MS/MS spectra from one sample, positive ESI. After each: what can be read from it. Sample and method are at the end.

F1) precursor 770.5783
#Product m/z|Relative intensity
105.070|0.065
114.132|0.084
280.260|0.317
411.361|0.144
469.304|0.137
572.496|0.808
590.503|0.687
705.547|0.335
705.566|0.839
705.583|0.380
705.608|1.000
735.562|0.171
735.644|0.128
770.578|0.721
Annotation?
Ion formula probably C43H80NO10+. This scan alone may not settle the call. Elutes at 10.1 min.

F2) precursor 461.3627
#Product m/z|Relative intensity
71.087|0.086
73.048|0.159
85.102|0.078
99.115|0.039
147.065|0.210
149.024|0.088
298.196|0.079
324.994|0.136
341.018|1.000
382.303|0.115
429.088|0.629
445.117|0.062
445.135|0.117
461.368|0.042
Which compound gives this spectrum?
Likely siloxane background ion. Elutes at 10.1 min.

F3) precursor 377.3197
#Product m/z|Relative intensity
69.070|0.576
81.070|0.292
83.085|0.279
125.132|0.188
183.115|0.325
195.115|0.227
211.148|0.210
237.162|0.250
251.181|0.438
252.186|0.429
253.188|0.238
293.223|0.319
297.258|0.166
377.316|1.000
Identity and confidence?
Candidate ion formulas, none certain: C28H41+, score 0.68. Under C28H41+: assigned ions: 297.258 C22H33+, 251.181 C19H23+, 237.162 C18H21+, 211.148 C16H19+, 183.115 C14H15+, 125.132 C9H17+, 83.085 C6H11+, 81.070 C6H9+, 69.070 C5H9+. Elutes at 10.2 min.

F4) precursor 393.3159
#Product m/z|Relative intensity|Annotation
69.071|0.096|
109.101|0.036|C8H13+
170.109|0.034|
183.115|0.057|
195.117|0.036|C15H15+
197.131|0.041|C15H17+
199.111|0.043|C14H15O+
209.130|0.065|
224.154|0.051|
241.155|0.042|
253.157|0.166|C18H21O+
267.172|0.047|C19H23O+
268.180|0.794|C19H24O+•
393.312|1.000|C28H41O+ precursor
What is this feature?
[M+H]+ of C28H40O; best candidate, uncertain: Ergosta-4,6,8(14),22-tetraen-3-one, CC(C)C(C)C=CC(C)C1CCC2=C3C=CC4=CC(=O)CCC4(C)C3CCC21C. Elutes at 10.0 min.
Candidates for C28H40O [M+H]+, with the chance of each: Ergosta-4,6,8(14),22-tetraen-3-one, CC(C)C(C)C=CC(C)C1CCC2=C3C=CC4=CC(=O)CCC4(C)C3CCC21C, p=0.65 | not listed, p=0.35

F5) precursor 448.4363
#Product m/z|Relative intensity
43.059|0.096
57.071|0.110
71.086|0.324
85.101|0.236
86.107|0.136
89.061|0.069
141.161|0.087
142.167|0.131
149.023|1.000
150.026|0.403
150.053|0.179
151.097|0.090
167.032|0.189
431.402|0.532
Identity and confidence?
Ion formula probably C26H58NO4+. This scan alone may not settle the call. Elutes at 10.1 min.

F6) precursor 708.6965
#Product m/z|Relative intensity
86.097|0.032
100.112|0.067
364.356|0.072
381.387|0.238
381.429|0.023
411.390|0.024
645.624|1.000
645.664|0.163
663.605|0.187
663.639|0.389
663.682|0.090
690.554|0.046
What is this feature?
Precursor loses C2H7N to 663.639. By mass alone: 100.112 C6H14N+. Candidate ion formulas, none certain: C49H90NO+, score 0.22. Elutes at 10.2 min.

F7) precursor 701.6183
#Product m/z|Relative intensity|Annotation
105.071|0.029|
117.070|0.024|
131.086|0.029|
355.298|0.078|
367.299|0.033|
384.326|0.504|C26H42NO+
401.353|0.442|C26H45N2O+
665.596|1.000|C44H77N2O2+ (2 H2O lost)
666.599|0.053|
683.607|0.187|C44H79N2O3+ (H2O lost)
701.617|0.280|C44H81N2O4+ precursor
Best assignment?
Tentatively CCCCCCC(O)CCCCCCCCCCC(=O)NCc1cccc(CNC(=O)CCCCCCCCCCC(O)CCCCCC)c1 or a related isomer (C44H80N2O4, [M+H]+). Elutes at 10.0 min.
Candidates for C44H80N2O4 [M+H]+, with the chance of each: CCCCCCC(O)CCCCCCCCCCC(=O)NCc1cccc(CNC(=O)CCCCCCCCCCC(O)CCCCCC)c1, p=0.55 | CCCCCCC(O)CCCCCCCCCCC(=O)NCc1ccc(CNC(=O)CCCCCCCCCCC(O)CCCCCC)cc1, p=0.05 | not listed, p=0.40

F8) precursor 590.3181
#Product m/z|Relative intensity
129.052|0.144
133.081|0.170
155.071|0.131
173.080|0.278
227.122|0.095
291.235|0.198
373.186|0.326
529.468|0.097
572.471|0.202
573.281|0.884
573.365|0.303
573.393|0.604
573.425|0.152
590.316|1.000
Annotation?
Composition C28H48NO12+; not identified further. This scan alone may not settle the call. Elutes at 10.1 min.

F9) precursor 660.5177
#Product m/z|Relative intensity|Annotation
135.116|0.190|C10H15+
181.122|0.898|C11H17O2+
301.182|0.605|C19H25O3+
319.182|0.294|
347.190|0.538|
425.340|0.170|C29H45O2+
547.446|0.289|
565.450|0.245|
607.476|0.559|C40H63O4+ (2 H2O + NH3 lost)
625.471|1.000|
625.496|0.258|
625.534|0.155|
643.460|0.157|
643.498|0.261|C40H67O6+ (NH3 lost)
Which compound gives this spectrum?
Ion formula probably C40H70NO6+. This scan alone may not settle the call. Elutes at 10.0 min.

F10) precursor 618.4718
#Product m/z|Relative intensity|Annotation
107.082|0.087|
135.116|0.104|C10H15+
138.055|0.171|C7H8NO2+
147.117|0.109|C11H15+
161.134|0.121|C12H17+
186.077|0.183|C8H12NO4+
204.086|0.375|C8H14NO5+
222.091|0.100|C15H12NO+
341.304|0.083|C21H41O3+
397.384|1.000|C29H49+
600.496|0.247|
601.356|0.206|
601.432|0.110|
618.477|0.459|C37H64NO6+ precursor
Identity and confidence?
Ion C37H64NO6+, likely [M+H]+ of C37H63NO6; structure open. Class: Steroids and steroid derivatives. Elutes at 10.1 min.

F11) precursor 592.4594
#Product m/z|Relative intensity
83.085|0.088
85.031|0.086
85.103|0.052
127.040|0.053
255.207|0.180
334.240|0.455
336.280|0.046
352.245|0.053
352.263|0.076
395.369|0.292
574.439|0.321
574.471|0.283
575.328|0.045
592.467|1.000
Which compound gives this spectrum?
By mass alone: 83.085 C6H11+. Elutes at 10.1 min.

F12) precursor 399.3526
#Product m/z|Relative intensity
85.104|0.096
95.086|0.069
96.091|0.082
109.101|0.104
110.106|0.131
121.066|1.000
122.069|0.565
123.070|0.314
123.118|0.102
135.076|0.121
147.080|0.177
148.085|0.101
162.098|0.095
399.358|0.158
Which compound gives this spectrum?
By mass alone: 121.066 C8H9O+, 109.101 C8H13+, 95.086 C7H11+. Elutes at 10.2 min.

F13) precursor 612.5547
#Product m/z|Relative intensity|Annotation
81.070|0.048|C6H9+
95.086|0.061|C7H11+
133.065|0.072|C9H9O+
163.073|0.091|
272.260|0.059|C16H34NO2+
313.280|0.047|
322.305|0.064|
340.311|0.098|
559.440|0.042|
577.447|0.043|
577.473|0.276|
577.499|0.171|
594.544|1.000|C37H72NO4+ (H2O lost)
595.440|0.043|
Annotation?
Tentatively the lipid Cer 37:1;O4 (C37H73NO5, [M+H]+). Elutes at 10.1 min.

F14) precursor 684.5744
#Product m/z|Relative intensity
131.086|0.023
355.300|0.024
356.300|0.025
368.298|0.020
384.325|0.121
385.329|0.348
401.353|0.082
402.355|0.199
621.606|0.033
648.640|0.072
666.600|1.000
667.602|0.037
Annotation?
Ion formula probably C42H79KNO3+. Another ion of the same compound would help confirm this. Some main peaks are unassigned, so the spectrum may be mixed. Elutes at 10.1 min.

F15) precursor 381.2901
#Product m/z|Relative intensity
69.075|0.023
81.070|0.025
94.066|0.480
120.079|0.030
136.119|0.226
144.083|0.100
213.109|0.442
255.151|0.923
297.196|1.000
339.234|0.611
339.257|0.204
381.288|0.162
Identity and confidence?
Composition C25H37N2O+; not identified further. This scan alone may not settle the call. Elutes at 10.0 min.

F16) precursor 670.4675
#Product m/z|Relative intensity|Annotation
69.073|0.051|
95.085|0.037|
105.070|0.734|C8H9+
111.042|0.080|
339.297|0.038|
413.320|0.138|
529.354|0.078|C32H49O6+
533.379|0.071|
617.519|0.220|
634.579|0.333|
635.514|0.181|
653.443|1.000|C40H61O7+ (NH3 lost)
654.429|0.070|
670.458|0.186|
Best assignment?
Tentatively CCCCCCCCCCCCCCCCCC(=O)OCC(O)C1OC(c2ccc(C)cc2)OC2COC(c3ccc(C)cc3)OC21 or a related isomer (C40H60O7, [M+NH4]+). This scan alone may not settle the call. Elutes at 10.1 min.
Candidates for C40H60O7 [M+NH4]+, with the chance of each: CCCCCCCCCCCCCCCCCC(=O)OCC(O)C1OC(c2ccc(C)cc2)OC2COC(c3ccc(C)cc3)OC21, p=0.54 | not listed, p=0.46

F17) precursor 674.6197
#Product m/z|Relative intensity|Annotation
105.070|0.059|C8H9+
131.086|0.021|
355.299|0.046|C25H39O+
358.311|0.508|C24H40NO+
375.336|0.167|C24H43N2O+
384.325|0.344|C21H42N3O3+
401.353|0.210|C26H45N2O+
639.581|1.000|C42H75N2O2+ (H2O + NH3 lost)
657.595|0.312|C42H77N2O3+ (NH3 lost)
What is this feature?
Ion formula probably C42H80N3O3+. Another ion of the same compound would help confirm this. Elutes at 10.1 min.

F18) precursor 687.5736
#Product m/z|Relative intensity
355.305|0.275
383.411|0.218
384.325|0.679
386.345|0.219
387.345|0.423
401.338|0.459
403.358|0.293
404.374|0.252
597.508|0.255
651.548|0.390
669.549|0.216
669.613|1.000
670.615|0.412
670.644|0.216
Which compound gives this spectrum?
Precursor loses 2 H2O to 651.548. Elutes at 10.1 min.

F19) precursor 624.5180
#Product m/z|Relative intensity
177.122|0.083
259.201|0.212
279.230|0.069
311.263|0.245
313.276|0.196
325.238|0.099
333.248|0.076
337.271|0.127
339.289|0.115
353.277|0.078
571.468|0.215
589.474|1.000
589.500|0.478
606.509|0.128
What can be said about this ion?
Ion formula probably C37H70NO6+. Elutes at 10.0 min.

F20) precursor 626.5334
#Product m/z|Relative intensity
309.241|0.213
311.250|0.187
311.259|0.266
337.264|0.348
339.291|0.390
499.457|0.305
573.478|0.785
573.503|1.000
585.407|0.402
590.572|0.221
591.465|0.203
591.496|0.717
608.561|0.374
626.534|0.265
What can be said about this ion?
Ion formula probably C37H72NO6+. This scan alone may not settle the call. Elutes at 10.1 min.

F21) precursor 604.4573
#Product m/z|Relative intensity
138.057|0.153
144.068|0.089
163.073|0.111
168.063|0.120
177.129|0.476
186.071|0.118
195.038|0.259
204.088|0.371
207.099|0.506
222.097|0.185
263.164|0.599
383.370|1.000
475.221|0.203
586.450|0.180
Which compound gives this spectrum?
Not annotated. Elutes at 10.0 min.

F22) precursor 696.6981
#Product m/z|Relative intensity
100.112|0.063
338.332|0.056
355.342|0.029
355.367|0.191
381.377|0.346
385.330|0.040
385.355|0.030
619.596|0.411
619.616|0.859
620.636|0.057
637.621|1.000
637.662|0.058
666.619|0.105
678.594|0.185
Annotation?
Likely inorganic or metal-containing ion. Elutes at 10.1 min.

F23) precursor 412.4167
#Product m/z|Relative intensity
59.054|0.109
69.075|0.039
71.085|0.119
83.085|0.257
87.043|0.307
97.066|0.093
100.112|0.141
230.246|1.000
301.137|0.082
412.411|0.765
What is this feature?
Ion formula probably C26H54NO2+. Elutes at 10.2 min.

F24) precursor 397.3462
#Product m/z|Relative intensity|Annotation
77.040|0.037|
81.071|0.059|C6H9+
91.054|0.039|
95.085|0.078|C7H11+
97.101|0.036|
109.101|0.081|C8H13+
121.064|1.000|C8H9O+
123.116|0.046|C9H15+
135.080|0.064|C9H11O+
147.080|0.145|C10H11O+
159.081|0.035|
161.095|0.094|C11H13O+
175.110|0.039|
397.343|0.180|C28H45O+ precursor
Which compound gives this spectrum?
Ion C28H45O+, likely [M+H]+ of C28H44O; structure open. Elutes at 10.2 min.
Candidates for C28H44O [M+H]+, with the chance of each: CC(C)C(C)CCC(C)C1CCC2C3CCC4=CC(=O)C=CC4(C)C3CCC12C (in silico), p=0.10 | CCC(CCC(C)C1CCC2C1CCC1C2CCC2=CC(=O)C=CC21C)C(C)C, p=0.06 | not listed, p=0.84

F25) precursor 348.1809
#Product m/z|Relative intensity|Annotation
77.040|0.068|C6H5+
87.046|0.060|
91.055|0.070|C7H7+
105.071|0.328|
107.050|0.452|C7H7O+
119.051|0.089|
121.067|0.103|
133.065|1.000|C9H9O+
135.079|0.081|
147.081|0.059|C10H11O+
163.075|0.331|C10H11O2+
181.085|0.158|C10H13O3+
207.103|0.135|
313.143|0.058|C19H21O4+ (H2O + NH3 lost)
Which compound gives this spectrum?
Ion C19H26NO5+, likely [M+NH4]+ of C19H22O5; structure open. Elutes at 10.0 min.
Candidates for C19H22O5 [M+NH4]+, with the chance of each: OCC(O)COc1ccc(Cc2ccc(OCC3CO3)cc2)cc1, p=0.18 | OCC(O)COc1ccccc1Cc1ccccc1OCC1CO1, p=0.06 | OCC(O)COc1ccccc1Cc1ccc(OCC2CO2)cc1, p=0.05 | not listed, p=0.71

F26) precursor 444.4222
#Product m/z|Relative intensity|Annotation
71.086|0.041|C5H11+
73.030|0.033|
89.059|0.073|
94.066|0.117|C6H8N+
107.084|0.040|
119.090|0.074|
269.202|0.063|
360.327|1.000|C24H42NO+ (C6H12 lost)
399.215|0.135|
402.374|0.452|C27H48NO+ (C3H6 lost)
444.418|0.619|C30H54NO+ precursor
Which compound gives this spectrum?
Ion C30H54NO+, likely [M+H]+ of C30H53NO; structure open. Elutes at 10.2 min.
Candidates for C30H53NO [M+H]+, with the chance of each: CCCCCCCCCCCCCCCCCC(=O)Nc1c(C(C)C)cccc1C(C)C (in silico), p=0.23 | not listed, p=0.77

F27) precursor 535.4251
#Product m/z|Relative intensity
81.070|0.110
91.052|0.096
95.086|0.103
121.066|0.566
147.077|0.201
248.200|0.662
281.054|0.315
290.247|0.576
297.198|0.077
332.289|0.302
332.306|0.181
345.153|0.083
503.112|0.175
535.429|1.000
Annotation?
By mass alone: 95.086 C7H11+, 81.070 C6H9+. Elutes at 10.2 min.

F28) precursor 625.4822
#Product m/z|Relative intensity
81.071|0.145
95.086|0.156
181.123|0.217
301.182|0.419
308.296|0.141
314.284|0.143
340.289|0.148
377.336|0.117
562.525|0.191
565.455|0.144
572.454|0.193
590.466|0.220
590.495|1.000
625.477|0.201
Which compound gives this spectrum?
By mass alone: 95.086 C7H11+, 81.071 C6H9+. Elutes at 10.0 min.

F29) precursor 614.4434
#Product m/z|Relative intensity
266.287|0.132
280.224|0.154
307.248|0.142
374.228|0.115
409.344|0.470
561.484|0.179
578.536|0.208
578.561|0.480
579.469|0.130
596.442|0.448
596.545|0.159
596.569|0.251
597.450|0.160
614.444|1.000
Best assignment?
Composition C32H65NNaO6S+; not identified further. Another ion of the same compound would help confirm this. Elutes at 10.1 min.

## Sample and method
Source given for the study: unidentified soil organisms
Mass spectrometer: TripleTOF 5600
Study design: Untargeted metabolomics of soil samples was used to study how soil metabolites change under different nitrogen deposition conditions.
Method: positive mode, TripleTOF 5600
Material: soil
Title: Nitrogen deposition soil samples
